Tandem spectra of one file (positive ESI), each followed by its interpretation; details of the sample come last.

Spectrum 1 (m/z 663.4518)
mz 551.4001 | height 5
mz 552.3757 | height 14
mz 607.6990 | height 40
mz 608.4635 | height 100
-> Ion formula C42H64O4P+; adduct and structure open. This scan alone may not settle the call. Much of the strong signal is not assigned to this ion. RT = 21.2 min

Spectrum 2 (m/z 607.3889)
mz 439.2028 | height 25 | annotation C26H32O4P+
mz 495.2655 | height 100 | annotation C30H40O4P+
mz 551.3284 | height 26 | annotation C34H48O4P+ (loss of C4H8)
-> Likely formula C38H55O4P ([M+H]+, ion C38H56O4P+). Likely class: Organic phosphoric acids and derivatives. RT = 21.2 min.
Chance of each structure for C38H55O4P [M+H]+: CC(C)(C)c1ccc(OP(=O)(Oc2ccc(C(C)(C)C)cc2C(C)(C)C)Oc2ccc(C(C)(C)C)cc2C(C)(C)C)cc1 (in silico) 0.16; (2-tert-butylphenyl) bis(2,4-ditert-butylphenyl) phosphate, CC(C)(C)c1ccc(OP(=O)(Oc2ccccc2C(C)(C)C)Oc2ccc(C(C)(C)C)cc2C(C)(C)C)c(C(C)(C)C)c1 0.04; not listed 0.80

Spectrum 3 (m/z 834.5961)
mz 146.9818 | height 43 | annotation C2H5NaO4P+
mz 184.0732 | height 5
mz 629.5500 | height 24 | annotation C41H73O4+
mz 651.5317 | height 100
mz 775.5240 | height 44 | annotation C43H77NaO8P+ (loss of C3H9N)
mz 834.5988 | height 23 | annotation precursor
-> Tentative composition C46H86NNaO8P+. Likely class: Glycerophospholipids. RT = 21.5 min

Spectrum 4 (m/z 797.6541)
mz 184.0368 | height 100 | annotation C4H11NO5P+
mz 185.0251 | height 6
mz 737.6766 | height 7
mz 738.5869 | height 6
mz 779.8201 | height 14
-> Likely the lipid SM 41:3;O2 (C46H89N2O6P, [M+H]+). This scan alone may not settle the call. RT = 21.6 min

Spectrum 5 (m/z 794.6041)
mz 184.0595 | height 67 | annotation C8H10NO4+
mz 526.3408 | height 8
mz 653.5938 | height 42
mz 734.6768 | height 45
mz 735.6047 | height 100 | annotation C45H84O5P+ (loss of CHNO2)
-> Tentative composition C46H85NO7P+. RT = 21.7 min

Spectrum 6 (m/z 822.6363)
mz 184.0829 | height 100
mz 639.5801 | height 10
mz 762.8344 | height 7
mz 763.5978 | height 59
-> Tentative composition C48H89NO7P+. This scan alone may not settle the call. RT = 21.7 min

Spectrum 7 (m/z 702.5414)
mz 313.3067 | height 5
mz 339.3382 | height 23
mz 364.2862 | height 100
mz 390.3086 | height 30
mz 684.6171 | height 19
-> Tentative composition C39H77NO7P+. This scan alone may not settle the call. RT = 21.8 min

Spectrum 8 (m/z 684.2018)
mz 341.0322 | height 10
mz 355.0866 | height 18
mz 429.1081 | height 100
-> Likely siloxane background ion. This scan alone may not settle the call. RT = 21.8 min

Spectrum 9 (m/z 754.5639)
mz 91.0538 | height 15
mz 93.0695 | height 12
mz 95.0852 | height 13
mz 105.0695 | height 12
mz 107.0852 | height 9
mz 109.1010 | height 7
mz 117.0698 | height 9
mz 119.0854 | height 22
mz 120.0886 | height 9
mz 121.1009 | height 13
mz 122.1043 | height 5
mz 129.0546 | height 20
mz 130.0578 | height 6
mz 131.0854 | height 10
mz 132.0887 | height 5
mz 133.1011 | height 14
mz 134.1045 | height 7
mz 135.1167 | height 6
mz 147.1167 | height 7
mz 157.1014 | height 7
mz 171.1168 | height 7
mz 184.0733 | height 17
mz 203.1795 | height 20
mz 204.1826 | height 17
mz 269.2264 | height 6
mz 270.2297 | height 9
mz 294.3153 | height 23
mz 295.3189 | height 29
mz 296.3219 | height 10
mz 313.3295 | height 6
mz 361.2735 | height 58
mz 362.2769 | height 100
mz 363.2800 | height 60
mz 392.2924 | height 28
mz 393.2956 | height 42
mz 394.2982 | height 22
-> Fragments with one fitting formula: 171.1168 C13H15+, 157.1014 C12H13+, 147.1167 C11H15+, 135.1167 C10H15+, 133.1011 C10H13+, 131.0854 C10H11+, 129.0546 C6H9O3+, 121.1009 C9H13+, 119.0854 C9H11+, 117.0698 C9H9+, 109.1010 C8H13+, 107.0852 C8H11+, 105.0695 C8H9+, 95.0852 C7H11+, 93.0695 C7H9+, 91.0538 C7H7+. Formula: undetermined. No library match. RT = 21.9 min

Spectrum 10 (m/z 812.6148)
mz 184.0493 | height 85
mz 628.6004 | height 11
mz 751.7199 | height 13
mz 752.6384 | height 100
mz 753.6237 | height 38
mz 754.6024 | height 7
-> Tentative composition C46H87NO8P+. This scan alone may not settle the call. RT = 22.0 min

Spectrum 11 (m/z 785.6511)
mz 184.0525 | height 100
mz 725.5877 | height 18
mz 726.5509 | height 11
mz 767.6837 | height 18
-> Likely the lipid SM 40:2;O2 (C45H89N2O6P, [M+H]+). RT = 22.0 min

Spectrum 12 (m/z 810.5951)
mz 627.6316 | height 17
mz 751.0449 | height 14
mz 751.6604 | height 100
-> Tentative composition C46H85NO8P+. This scan alone may not settle the call. Much of the strong signal is not assigned to this ion. RT = 22.0 min

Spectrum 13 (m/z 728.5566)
mz 337.3104 | height 21 | annotation C22H41O2+
mz 392.2713 | height 100
mz 710.5976 | height 14
-> Likely the lipid PE 36:1 (C41H80NO8P, [M+H-H2O]+). This scan alone may not settle the call. RT = 22.1 min

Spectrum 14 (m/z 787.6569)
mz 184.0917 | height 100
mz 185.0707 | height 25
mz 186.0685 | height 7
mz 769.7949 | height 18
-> Tentative composition C45H90N2O6P+. What was isolated is the M+2 isotope of that ion. RT = 22.2 min

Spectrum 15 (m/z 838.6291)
mz 184.0317 | height 100
mz 654.6168 | height 4 | annotation C44H80NO2+
mz 778.6737 | height 39
mz 779.6498 | height 22
mz 782.6454 | height 17
-> Likely formula C48H88NO8P ([M+H]+, ion C48H89NO8P+). This scan alone may not settle the call. RT = 22.2 min

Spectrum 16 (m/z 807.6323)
mz 146.9819 | height 12 | annotation C2H5NaO4P+
mz 624.5683 | height 100
mz 625.5726 | height 10
mz 748.5613 | height 38 | annotation C42H80NNaO6P+ (loss of C3H9N)
mz 749.5669 | height 4
-> A weak lead: SM 40:2;O2, C45H89N2O6P, [M+Na]+. RT = 22.3 min

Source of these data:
Mass spectrometer: LTQ Velos ETD
Study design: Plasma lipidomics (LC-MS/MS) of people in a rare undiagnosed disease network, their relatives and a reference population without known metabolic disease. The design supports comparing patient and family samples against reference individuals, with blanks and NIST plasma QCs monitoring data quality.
Run type: pooled QC
Method: LC-MS/MS lipidomics positive mode
Dataset: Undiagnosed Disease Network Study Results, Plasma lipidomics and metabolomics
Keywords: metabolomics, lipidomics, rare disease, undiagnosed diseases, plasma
